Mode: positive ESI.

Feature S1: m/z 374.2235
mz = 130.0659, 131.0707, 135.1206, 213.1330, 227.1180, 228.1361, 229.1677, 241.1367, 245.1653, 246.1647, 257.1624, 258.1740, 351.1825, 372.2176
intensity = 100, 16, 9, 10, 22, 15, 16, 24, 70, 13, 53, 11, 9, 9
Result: Fragments with one fitting formula: 130.0659 C9H8N+. It comes off at 7.7 min.

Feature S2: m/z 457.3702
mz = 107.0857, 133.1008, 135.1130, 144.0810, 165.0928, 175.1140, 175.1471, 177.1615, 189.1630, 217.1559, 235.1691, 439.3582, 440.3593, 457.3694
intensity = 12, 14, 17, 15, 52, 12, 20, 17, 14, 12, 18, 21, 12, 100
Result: Ion formula C30H49O3+; adduct and structure open. It comes off at 7.9 min.

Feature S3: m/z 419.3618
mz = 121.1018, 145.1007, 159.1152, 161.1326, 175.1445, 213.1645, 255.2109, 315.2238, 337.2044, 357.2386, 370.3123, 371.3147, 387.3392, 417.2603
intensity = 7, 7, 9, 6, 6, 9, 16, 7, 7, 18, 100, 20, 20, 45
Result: Fragments with one fitting formula: 161.1326 C12H17+, 145.1007 C11H13+, 121.1018 C9H13+. It comes off at 7.9 min.

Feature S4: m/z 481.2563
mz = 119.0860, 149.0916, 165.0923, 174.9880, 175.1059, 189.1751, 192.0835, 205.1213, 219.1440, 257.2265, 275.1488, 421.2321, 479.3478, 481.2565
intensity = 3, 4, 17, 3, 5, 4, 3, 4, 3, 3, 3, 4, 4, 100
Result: Neutral losses: C2H4O2 to 421.2321. Fragments with one fitting formula: 149.0916 C5H13N2O3+, 119.0860 C9H11+. It comes off at 8.0 min.

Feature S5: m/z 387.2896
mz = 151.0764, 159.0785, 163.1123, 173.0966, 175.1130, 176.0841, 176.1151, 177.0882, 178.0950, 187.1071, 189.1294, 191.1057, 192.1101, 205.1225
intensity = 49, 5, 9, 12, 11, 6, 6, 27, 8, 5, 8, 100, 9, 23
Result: Tentative composition C25H39O3+. It comes off at 9.6 min.
Fragment ions: 205.1225: C13H17O2+; 191.1057: C12H15O2+; 175.1130: C12H15O+; 173.0966: C12H13O+; 163.1123: C11H15O+; 151.0764: C9H11O2+
Possible structures (probability): 11'-Carboxy-gamma-chromanol, Cc1c(O)cc2c(c1C)OC(C)(CCCC(C)CCCC(C)CCC(=O)O)CC2 as [M+H-H2O]+ 0.11; CCCCCCCC=CCC1(C)CCc2c(C)c(OC(C)=O)c(C)c(C)c2O1 as [M+H]+ 0.10; CC(=O)C(C)CCCC(C)=CCCC1(C)CCc2c(C)c(O)c(C)c(C)c2O1 as [M+H]+ 0.06; something else 0.73

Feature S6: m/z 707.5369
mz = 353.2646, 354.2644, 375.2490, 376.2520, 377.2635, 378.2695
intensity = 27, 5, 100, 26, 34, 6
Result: Ranked ion formulas (unconfirmed): C37H76N2O8P+, score 0.16. It comes off at 9.8 min.

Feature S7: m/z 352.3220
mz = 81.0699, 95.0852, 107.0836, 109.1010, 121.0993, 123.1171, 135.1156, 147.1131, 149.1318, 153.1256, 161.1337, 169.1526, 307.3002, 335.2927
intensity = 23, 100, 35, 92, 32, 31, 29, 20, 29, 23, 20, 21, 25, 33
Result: Tentatively the lipid FA 22:3 (C22H38O2, [M+NH4]+). It comes off at 10.0 min.
Fragment ions: 335.2927: C22H39O2+; 307.3002: C21H39O+; 161.1337: C12H17+; 149.1318: C11H17+; 135.1156: C10H15+; 123.1171: C9H15+; 109.1010: C8H13+; 95.0852: C7H11+; 81.0699: C6H9+

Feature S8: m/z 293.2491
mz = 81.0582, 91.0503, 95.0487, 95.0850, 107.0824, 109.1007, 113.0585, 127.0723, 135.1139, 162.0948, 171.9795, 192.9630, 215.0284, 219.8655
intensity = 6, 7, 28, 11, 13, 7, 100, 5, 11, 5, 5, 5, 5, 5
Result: Ranked ion formulas (unconfirmed): C19H33O2+, score 0.75. If right, neutral C19H32O2, [M+H]+. Assuming C19H33O2+: fragment formulas: 113.0585 C6H9O2+, 109.1007 C8H13+, 95.0850 C7H11+, 95.0487 C6H7O+. It comes off at 10.1 min.

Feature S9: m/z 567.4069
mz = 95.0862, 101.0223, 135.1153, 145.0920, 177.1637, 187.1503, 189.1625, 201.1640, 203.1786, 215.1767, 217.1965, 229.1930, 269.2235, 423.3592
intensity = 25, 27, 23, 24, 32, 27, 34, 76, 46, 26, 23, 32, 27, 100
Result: Tentative composition C36H55O5+. It comes off at 10.2 min.
Fragment ions: 423.3592: C30H47O+; 217.1965: C16H25+; 203.1786: C15H23+; 201.1640: C15H21+; 189.1625: C14H21+; 177.1637: C13H21+; 101.0223: C4H5O3+; 95.0862: C7H11+

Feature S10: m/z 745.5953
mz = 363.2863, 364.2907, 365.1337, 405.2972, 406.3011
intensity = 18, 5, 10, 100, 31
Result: Ranked ion formulas (unconfirmed): C41H81N2O9+, score 0.10. It comes off at 10.7 min.

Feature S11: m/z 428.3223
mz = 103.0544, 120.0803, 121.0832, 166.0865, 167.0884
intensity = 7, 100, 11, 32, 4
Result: Fragments with one fitting formula: 120.0803 C8H10N+, 103.0544 C8H7+. It comes off at 10.8 min.

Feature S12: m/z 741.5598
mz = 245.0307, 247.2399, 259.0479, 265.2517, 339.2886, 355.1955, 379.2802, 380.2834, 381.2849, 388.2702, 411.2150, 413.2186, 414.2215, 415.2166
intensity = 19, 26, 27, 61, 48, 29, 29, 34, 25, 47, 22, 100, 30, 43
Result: Unassigned. It comes off at 10.9 min.

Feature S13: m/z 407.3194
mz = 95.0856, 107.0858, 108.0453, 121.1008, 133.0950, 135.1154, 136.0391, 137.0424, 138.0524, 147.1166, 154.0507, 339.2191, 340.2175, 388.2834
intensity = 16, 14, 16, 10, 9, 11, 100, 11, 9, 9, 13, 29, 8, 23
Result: Fragments with one fitting formula: 147.1166 C11H15+, 121.1008 C9H13+, 108.0453 C6H6NO+, 107.0858 C8H11+, 95.0856 C7H11+. It comes off at 12.0 min.

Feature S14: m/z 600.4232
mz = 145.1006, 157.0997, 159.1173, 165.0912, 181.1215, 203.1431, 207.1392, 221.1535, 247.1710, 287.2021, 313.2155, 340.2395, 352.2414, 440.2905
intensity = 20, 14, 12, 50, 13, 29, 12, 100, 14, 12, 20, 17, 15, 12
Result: Fragments with one fitting formula: 159.1173 C12H15+. It comes off at 12.2 min.

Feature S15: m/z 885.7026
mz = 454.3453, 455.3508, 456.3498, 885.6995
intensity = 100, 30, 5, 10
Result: Tentative composition C58H93O6+. This ion alone may not settle the call. It comes off at 12.3 min.
Fragment ions: 885.6995: C58H93O6+ (precursor); 454.3453: C30H46O3+•

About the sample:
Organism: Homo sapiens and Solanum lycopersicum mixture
Mass spectrometer: maXis
Sample metadata: serum percent: 25; extract: 70/30 methanol/water, SPE Oasis HLB; material: mixture of human serum (NIST SRM 1950), human fecal extracts and tomato seedling extract
Data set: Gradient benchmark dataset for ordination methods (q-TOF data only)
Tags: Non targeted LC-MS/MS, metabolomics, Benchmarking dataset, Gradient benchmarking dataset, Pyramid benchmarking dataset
